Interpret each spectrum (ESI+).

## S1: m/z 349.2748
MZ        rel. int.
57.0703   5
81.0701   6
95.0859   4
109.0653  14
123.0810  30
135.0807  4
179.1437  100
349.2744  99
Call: Tentatively 12,15-Epoxy-13,14-dimethyleicosa-10,12,14-trienoic acid, CCCCCc1oc(C=CCCCCCCCCC(=O)O)c(C)c1C or a related isomer (C22H36O3, [M+H]+). Class: Fatty Acyls. Estimated probability 0.55. It comes off at 7.9 min.
Annotated peaks: m/z 57.0703 C4H9+; m/z 81.0701 C6H9+; m/z 95.0859 C7H11+; m/z 109.0653 C7H9O+; m/z 123.0810 C8H11O+; m/z 135.0807 C9H11O+; m/z 179.1437 C12H19O+; m/z 349.2744 C22H37O3+ (precursor)
Ranked candidates for C22H36O3 [M+H]+: 12,15-Epoxy-13,14-dimethyleicosa-10,12,14-trienoic acid, CCCCCc1oc(C=CCCCCCCCCC(=O)O)c(C)c1C, p=0.55; other, p=0.45

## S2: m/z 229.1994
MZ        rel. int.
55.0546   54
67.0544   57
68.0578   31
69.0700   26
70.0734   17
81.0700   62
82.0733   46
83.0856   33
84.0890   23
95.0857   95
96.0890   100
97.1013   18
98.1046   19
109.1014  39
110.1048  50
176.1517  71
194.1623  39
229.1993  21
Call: Neutral losses: H2O + NH3 to 194.1623. Low-mass fragments fit 97.1013 C7H13+, 83.0856 C6H11+, 69.0700 C5H9+, 55.0546 C4H7+. It comes off at 8.8 min.

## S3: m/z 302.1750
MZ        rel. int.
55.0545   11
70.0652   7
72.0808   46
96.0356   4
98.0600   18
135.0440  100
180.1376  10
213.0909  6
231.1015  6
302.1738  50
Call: Tentatively Piperamide-C7:1, O=C(CCCCC=Cc1ccc2c(c1)OCO2)N1CCCC1 (C18H23NO3, [M+H]+). Class: Benzodioxoles. Estimated probability 0.62. It comes off at 6.5 min.
Annotated peaks: m/z 55.0545 C4H7+; m/z 70.0652 C4H8N+; m/z 72.0808 C4H10N+; m/z 98.0600 C5H8NO+; m/z 135.0440 C8H7O2+; m/z 180.1376 C11H18NO+; m/z 213.0909 C14H13O2+ loss of C4H11NO; m/z 231.1015 C14H15O3+ loss of C4H9N; m/z 302.1738 C18H24NO3+ (precursor)
Ranked candidates for C18H23NO3 [M+H]+: Piperamide-C7:1, O=C(CCCCC=Cc1ccc2c(c1)OCO2)N1CCCC1, p=0.62; other, p=0.38

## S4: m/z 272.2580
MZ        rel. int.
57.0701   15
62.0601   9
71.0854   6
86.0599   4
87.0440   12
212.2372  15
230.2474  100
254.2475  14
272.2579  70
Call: Tentatively N-dodecyl-N-(2-hydroxyethyl)acetamide, CCCCCCCCCCCCN(CCO)C(C)=O or a related isomer (C16H33NO2, [M+H]+). Class: Carboxylic acids and derivatives. Estimated probability 0.66. It comes off at 7.6 min.
Annotated peaks: m/z 57.0701 C4H9+; m/z 62.0601 C2H8NO+; m/z 71.0854 C5H11+; m/z 86.0599 C4H8NO+; m/z 87.0440 C4H7O2+; m/z 212.2372 C14H30N+ loss of C2H4O2; m/z 230.2474 C14H32NO+ loss of C2H2O; m/z 254.2475 C16H32NO+ loss of H2O; m/z 272.2579 C16H34NO2+ (precursor)
Ranked candidates for C16H33NO2 [M+H]+: N-dodecyl-N-(2-hydroxyethyl)acetamide, CCCCCCCCCCCCN(CCO)C(C)=O, p=0.66; other, p=0.34

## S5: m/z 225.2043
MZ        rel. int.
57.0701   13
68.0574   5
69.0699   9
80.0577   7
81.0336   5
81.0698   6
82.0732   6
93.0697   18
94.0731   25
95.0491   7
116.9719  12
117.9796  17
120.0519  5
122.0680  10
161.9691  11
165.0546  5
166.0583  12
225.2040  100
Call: Composition C14H26NO+; not identified further. What was isolated is the M+1 isotope of that ion. It comes off at 7.1 min.

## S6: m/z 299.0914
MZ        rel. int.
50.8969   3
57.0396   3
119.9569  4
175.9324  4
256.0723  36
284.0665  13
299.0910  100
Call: Tentatively Apigenin dimethyl ether, COc1ccc(-c2cc(=O)c3c(O)cc(OC)cc3o2)cc1 or a related isomer (C17H14O5, [M+H]+). Estimated probability 0.53. It comes off at 6.9 min.
Annotated peaks: m/z 256.0723 C15H12O4+•; m/z 284.0665 C16H12O5+•; m/z 299.0910 C17H15O5+ (precursor)
Ranked candidates for C17H14O5 [M+H]+: Apigenin dimethyl ether, COc1ccc(-c2cc(=O)c3c(O)cc(OC)cc3o2)cc1, p=0.46; 5,6-dihydroxy-2-(4-methoxyphenyl)-7-methylchromen-4-one, COc1ccc(-c2cc(=O)c3c(O)c(O)c(C)cc3o2)cc1, p=0.06; 5,7-dihydroxy-2-(3-methoxy-4-methylphenyl)chromen-4-one, COc1cc(-c2cc(=O)c3c(O)cc(O)cc3o2)ccc1C, p=0.06; 5,7-dihydroxy-2-(4-methoxyphenyl)-8-methylchromen-4-one, COc1ccc(-c2cc(=O)c3c(O)cc(O)c(C)c3o2)cc1, p=0.04; other, p=0.38

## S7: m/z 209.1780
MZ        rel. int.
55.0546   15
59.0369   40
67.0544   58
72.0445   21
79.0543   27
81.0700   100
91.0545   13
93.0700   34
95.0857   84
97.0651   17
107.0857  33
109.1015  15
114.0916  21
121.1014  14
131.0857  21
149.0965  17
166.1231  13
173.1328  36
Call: Low-mass fragments fit 166.1231 C10H16NO+. It comes off at 8.8 min.

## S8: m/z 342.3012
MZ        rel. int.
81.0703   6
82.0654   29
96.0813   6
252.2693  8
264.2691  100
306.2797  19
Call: Tentatively the lipid Cer 20:1;O2 (C20H39NO3, [M+H]+). Estimated probability 0.59. It comes off at 8.0 min.
Annotated peaks: m/z 81.0703 C6H9+; m/z 82.0654 C5H8N+; m/z 96.0813 C6H10N+; m/z 252.2693 C17H34N+ loss of C3H6O3; m/z 264.2691 C18H34N+ loss of C2H6O3; m/z 306.2797 C20H36NO+ loss of 2 H2O

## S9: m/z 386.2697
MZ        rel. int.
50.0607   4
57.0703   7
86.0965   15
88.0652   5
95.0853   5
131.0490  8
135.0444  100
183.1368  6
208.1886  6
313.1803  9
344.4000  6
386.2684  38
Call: Tentatively CC(C)CNC(=O)C=CCCCCCCCCC=Cc1ccc2c(c1)OCO2 or a related isomer (C24H35NO3, [M+H]+). Class: Benzodioxoles. Estimated probability 0.51. It comes off at 8.1 min.
Annotated peaks: m/z 57.0703 C4H9+; m/z 86.0965 C5H12N+; m/z 95.0853 C7H11+; m/z 131.0490 C9H7O+; m/z 135.0444 C8H7O2+; m/z 313.1803 C20H25O3+ loss of C4H11N; m/z 386.2684 C24H36NO3+ (precursor)
Ranked candidates for C24H35NO3 [M+H]+: CC(C)CNC(=O)C=CCCCCCCCCC=Cc1ccc2c(c1)OCO2, p=0.51; other, p=0.49

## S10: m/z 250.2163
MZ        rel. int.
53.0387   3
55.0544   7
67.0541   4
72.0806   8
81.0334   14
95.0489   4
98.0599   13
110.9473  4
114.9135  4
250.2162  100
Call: Likely the lipid FA 12:2 amide of pyrrolidine (C16H27NO, [M+H]+). Estimated probability 0.72. It comes off at 7.7 min.
Annotated peaks: m/z 53.0387 C4H5+; m/z 55.0544 C4H7+; m/z 67.0541 C5H7+; m/z 72.0806 C4H10N+; m/z 81.0334 C5H5O+; m/z 95.0489 C6H7O+; m/z 98.0599 C5H8NO+; m/z 250.2162 C16H28NO+ (precursor)

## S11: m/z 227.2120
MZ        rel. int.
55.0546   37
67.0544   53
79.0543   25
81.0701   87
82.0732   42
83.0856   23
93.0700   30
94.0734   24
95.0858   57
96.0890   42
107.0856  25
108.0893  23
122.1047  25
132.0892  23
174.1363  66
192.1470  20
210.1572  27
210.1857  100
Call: Ion C13H27N2O+, likely [M+H]+ of C13H26N2O; structure open. Estimated probability 0.89. It comes off at 8.8 min.
Annotated peaks: m/z 55.0546 C4H7+; m/z 67.0544 C5H7+; m/z 79.0543 C6H7+; m/z 81.0701 C6H9+; m/z 83.0856 C6H11+; m/z 93.0700 C7H9+; m/z 95.0858 C7H11+; m/z 107.0856 C8H11+; m/z 210.1857 C13H24NO+ loss of NH3

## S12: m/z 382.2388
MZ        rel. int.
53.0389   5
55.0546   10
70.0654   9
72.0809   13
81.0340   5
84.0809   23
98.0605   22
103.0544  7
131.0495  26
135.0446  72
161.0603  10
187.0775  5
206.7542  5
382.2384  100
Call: Tentatively O=C(C=CC=CCCCCCCC=Cc1ccc2c(c1)OCO2)N1CCCC1 or a related isomer (C24H31NO3, [M+H]+). Class: Benzodioxoles. Estimated probability 0.57. It comes off at 7.9 min.
Annotated peaks: m/z 53.0389 C4H5+; m/z 55.0546 C4H7+; m/z 70.0654 C4H8N+; m/z 72.0809 C4H10N+; m/z 81.0340 C5H5O+; m/z 84.0809 C5H10N+; m/z 98.0605 C5H8NO+; m/z 103.0544 C8H7+; m/z 131.0495 C9H7O+; m/z 135.0446 C8H7O2+; m/z 161.0603 C10H9O2+; m/z 382.2384 C24H32NO3+ (precursor)
Ranked candidates for C24H31NO3 [M+H]+: O=C(C=CC=CCCCCCCC=Cc1ccc2c(c1)OCO2)N1CCCC1, p=0.57; other, p=0.43

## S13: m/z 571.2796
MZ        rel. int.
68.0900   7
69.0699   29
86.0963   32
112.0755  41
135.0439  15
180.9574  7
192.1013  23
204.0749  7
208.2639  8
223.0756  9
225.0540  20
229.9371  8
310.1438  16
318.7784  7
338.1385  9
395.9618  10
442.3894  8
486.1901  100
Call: Ion formula probably C34H39N2O6+. Class: Benzodioxoles. Estimated probability 0.70. It comes off at 7.3 min.
Annotated peaks: m/z 69.0699 C5H9+; m/z 86.0963 C5H12N+; m/z 112.0755 C6H10NO+; m/z 135.0439 C8H7O2+; m/z 192.1013 C11H14NO2+; m/z 223.0756 C15H11O2+; m/z 225.0540 C14H9O3+; m/z 310.1438 C19H20NO3+; m/z 338.1385 C20H20NO4+; m/z 486.1901 C29H28NO6+ loss of C5H11N
Ranked candidates for C34H38N2O6 [M+H]+: O=C(C1C=CC(c2ccc3c(c2)OCO3)C(C=Cc2ccc3c(c2)OCO3)C1C(=O)N1CCCCC1)N1CCCCC1, p=0.29; O=C(C1C=CC(c2ccc3c(c2)OCO3)C(C(=O)N2CCCCC2)C1C=Cc1ccc2c(c1)OCO2)N1CCCCC1, p=0.14; O=C(C=CC1C(c2ccc3c(c2)OCO3)C=CC(C(=O)N2CCCCC2)C1c1ccc2c(c1)OCO2)N1CCCCC1, p=0.03; other, p=0.54

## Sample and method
Sample origin: Homo sapiens
Instrument: Q Exactive
Clinical group: cystic fibrosis
Project: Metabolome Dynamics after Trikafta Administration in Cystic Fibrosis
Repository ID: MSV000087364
